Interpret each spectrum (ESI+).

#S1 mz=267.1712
267.171 | 100 (C14H23N2O3+ precursor)
153.102 | 54 (C8H13N2O+)
111.055 | 45 (C5H7N2O+)
252.148 | 26 (C13H20N2O3+•)
195.078 | 19
223.180 | 16 (C13H23N2O+)
221.166 | 13
196.081 | 12
193.170 | 10 (C12H21N2+)
137.070 | 9 (C7H9N2O+)
149.012 | 8
165.104 | 8
181.133 | 8 (C10H17N2O+)
209.163 | 7
209.093 | 7 (C10H13N2O3+)
120.080 | 7 (C8H10N+)
156.099 | 7
152.095 | 7
131.002 | 6
179.119 | 6
128.105 | 6
137.109 | 6
Assignment: C14H23N2O3+; most likely C14H22N2O3 as [M+H]+. No structure assigned. Retention time: 5.3 min.

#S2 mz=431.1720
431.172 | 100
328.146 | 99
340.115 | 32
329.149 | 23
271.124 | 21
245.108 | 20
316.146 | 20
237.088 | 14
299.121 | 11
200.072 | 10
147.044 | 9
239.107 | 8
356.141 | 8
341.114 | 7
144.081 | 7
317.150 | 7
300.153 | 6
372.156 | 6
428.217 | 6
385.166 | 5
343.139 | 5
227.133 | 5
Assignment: Small ions: 144.081 C10H10N+. Retention time: 5.4 min.

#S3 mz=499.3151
86.097 | 100 (C5H12N+)
245.185 | 27 (C12H25N2O3+)
156.101 | 21 (C8H14NO2+)
255.133 | 19 (C12H19N2O4+)
157.136 | 14
132.101 | 12 (C6H14NO2+)
87.101 | 9
185.132 | 9 (C14H17+)
256.139 | 9
137.063 | 9
497.206 | 9
195.088 | 8 (C8H11N4O2+)
496.259 | 8
184.100 | 8
497.185 | 8
272.138 | 8 (C15H18N3O2+)
308.124 | 7
496.202 | 7
183.150 | 7 (C10H19N2O+)
151.076 | 6 (C9H11O2+)
271.115 | 6
180.099 | 6
Assignment: Best ion formula, uncertain: C24H43N4O7+. Another ion of the same compound would help confirm this. Retention time: 5.6 min.

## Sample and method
Source given for the study: food metagenome
Mass spectrometer: maXis
Study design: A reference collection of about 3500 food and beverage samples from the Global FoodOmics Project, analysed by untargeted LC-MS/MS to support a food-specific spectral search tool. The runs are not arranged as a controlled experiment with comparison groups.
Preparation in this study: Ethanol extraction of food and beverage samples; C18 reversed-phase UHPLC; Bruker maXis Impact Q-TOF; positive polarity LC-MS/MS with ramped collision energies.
Extract: ethanol
Material: food and beverage
Method: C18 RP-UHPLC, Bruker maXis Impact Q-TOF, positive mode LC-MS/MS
Dataset: Global Foodomics dataset 3500
Repository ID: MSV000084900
